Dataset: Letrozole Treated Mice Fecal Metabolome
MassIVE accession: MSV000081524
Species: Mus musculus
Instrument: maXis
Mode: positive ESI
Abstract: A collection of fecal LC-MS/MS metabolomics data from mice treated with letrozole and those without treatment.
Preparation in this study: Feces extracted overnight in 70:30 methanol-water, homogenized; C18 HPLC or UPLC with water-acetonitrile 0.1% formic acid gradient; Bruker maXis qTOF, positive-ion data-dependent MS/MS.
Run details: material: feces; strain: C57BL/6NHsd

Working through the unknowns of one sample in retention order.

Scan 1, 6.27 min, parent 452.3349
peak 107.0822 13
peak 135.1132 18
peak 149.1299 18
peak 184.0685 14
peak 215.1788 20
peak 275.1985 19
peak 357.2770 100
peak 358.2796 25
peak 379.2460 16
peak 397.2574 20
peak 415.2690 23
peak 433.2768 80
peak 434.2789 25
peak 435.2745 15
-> Tentatively CC(=O)OC1CCC2(C)C(CCC3C2CC(O)C2(C)C(C(C)CCC(=O)O)CCC32)C1 or a related isomer (C26H42O5, [M+NH4]+). Some main peaks are unassigned, so the spectrum may be mixed.

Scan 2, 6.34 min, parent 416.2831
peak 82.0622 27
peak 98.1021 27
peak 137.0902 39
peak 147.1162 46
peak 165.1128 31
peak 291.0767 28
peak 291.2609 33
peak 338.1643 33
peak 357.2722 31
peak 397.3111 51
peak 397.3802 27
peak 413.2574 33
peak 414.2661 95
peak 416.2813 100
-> Small ions: 147.1162 C11H15+. No formula scored well. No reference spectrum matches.

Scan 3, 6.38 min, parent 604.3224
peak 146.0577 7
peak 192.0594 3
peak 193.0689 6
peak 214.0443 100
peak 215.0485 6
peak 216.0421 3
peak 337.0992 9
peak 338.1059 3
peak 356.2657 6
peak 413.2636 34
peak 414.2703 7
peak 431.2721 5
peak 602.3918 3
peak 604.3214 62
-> Tentative composition C29H51NO10P+. A better scan would help confirm this. Confidence 0.74.
Fragment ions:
146.0577 C9H8NO+
193.0689 C7H13O6+
214.0443 C5H13NO6P+
337.0992 C13H22O8P+
414.2703 C22H41NO4P+
604.3214 precursor

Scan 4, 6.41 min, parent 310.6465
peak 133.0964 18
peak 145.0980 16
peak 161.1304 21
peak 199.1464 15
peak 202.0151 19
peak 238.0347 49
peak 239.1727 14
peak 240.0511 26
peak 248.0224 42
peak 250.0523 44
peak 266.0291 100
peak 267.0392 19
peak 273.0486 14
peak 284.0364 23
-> No formula scored well. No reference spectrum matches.

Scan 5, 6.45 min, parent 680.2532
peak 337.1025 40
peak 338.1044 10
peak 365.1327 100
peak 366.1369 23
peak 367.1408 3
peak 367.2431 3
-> Formula candidates: C32H42NO15+ 0.31. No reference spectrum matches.

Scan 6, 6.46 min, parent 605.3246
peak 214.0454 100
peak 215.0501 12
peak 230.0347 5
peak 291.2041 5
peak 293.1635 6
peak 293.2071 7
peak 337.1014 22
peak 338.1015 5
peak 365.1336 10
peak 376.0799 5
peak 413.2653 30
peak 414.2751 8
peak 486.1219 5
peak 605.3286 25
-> Tentative composition C29H51NO10P+. The selected precursor is its M+1 isotope peak. Confidence 0.55.

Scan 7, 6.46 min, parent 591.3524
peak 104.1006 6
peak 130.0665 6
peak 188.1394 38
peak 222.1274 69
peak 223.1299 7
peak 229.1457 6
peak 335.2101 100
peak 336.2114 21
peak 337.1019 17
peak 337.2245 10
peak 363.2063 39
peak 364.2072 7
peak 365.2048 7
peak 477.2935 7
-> Tentative composition C34H47N4O5+. Confidence 0.63.
Fragment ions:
335.2101 C22H27N2O+
337.2245 C22H29N2O+

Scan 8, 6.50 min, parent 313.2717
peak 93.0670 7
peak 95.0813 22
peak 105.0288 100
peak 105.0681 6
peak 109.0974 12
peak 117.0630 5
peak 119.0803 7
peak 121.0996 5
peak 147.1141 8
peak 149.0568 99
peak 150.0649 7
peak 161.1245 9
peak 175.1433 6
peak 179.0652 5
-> Tentative composition C19H37O3+. This spectrum alone may not be enough to confirm it. Some main peaks are unassigned, so the spectrum may be mixed.

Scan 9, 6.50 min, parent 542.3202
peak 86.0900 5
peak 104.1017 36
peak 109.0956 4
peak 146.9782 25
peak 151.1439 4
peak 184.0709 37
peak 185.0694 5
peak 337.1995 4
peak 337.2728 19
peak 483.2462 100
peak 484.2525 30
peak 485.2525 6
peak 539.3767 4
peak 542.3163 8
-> C26H50NNaO7P+; most likely C26H50NO7P as [M+Na]+. No structure assigned. Class: Glycerophospholipids. Confidence 0.94.
Fragment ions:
337.2728 C24H35N+•
483.2462 C23H41NaO7P+ loss of C3H9N
542.3163 precursor

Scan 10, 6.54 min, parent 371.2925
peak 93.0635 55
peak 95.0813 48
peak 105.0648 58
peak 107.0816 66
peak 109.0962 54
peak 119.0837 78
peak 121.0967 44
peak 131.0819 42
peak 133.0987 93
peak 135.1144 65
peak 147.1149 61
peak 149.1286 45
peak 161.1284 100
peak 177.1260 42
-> Ion formula C25H39O2+; adduct and structure open. A better scan would help confirm this. Some main peaks are unassigned, so the spectrum may be mixed.

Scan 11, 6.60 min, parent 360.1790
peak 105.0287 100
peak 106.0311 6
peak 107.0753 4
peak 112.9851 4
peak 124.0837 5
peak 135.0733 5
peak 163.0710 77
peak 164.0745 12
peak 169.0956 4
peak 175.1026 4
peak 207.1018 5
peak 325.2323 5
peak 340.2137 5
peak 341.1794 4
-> Ion formula C20H26NO5+; adduct and structure open. A better scan would help confirm this. Some main peaks are unassigned, so the spectrum may be mixed.

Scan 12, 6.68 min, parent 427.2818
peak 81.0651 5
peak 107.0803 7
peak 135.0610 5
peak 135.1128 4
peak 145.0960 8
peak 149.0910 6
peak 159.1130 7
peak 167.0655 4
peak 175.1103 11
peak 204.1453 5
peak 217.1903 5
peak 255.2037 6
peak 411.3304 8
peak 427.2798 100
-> Ion formula C25H40NaO4+; adduct and structure open. Another ion of the same compound would help confirm this.

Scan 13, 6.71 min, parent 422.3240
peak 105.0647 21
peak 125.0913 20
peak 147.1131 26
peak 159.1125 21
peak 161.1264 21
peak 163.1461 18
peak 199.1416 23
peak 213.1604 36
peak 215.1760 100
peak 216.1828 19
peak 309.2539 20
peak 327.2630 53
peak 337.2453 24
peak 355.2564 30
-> C25H44NO4+; most likely C25H40O4 as [M+NH4]+. No structure assigned. Some main peaks are unassigned, so the spectrum may be mixed.

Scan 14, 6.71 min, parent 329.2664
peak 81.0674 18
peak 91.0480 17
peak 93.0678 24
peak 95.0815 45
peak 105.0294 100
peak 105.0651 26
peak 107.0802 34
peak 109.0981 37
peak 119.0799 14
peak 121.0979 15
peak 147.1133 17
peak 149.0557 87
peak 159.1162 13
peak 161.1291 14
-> Tentative composition C19H37O4+. This spectrum alone may not be enough to confirm it. Some main peaks are unassigned, so the spectrum may be mixed.

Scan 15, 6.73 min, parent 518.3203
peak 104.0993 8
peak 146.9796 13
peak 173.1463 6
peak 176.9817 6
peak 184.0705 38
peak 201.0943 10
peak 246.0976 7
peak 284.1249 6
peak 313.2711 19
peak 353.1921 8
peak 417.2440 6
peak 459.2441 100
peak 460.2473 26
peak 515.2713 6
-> Tentatively the lipid LPC 16:0 (C24H50NO7P, [M+Na]+). Confidence 0.58.
Fragment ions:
146.9796 C2H5NaO4P+
313.2711 C19H37O3+
459.2441 C21H41NaO7P+ loss of C3H9N
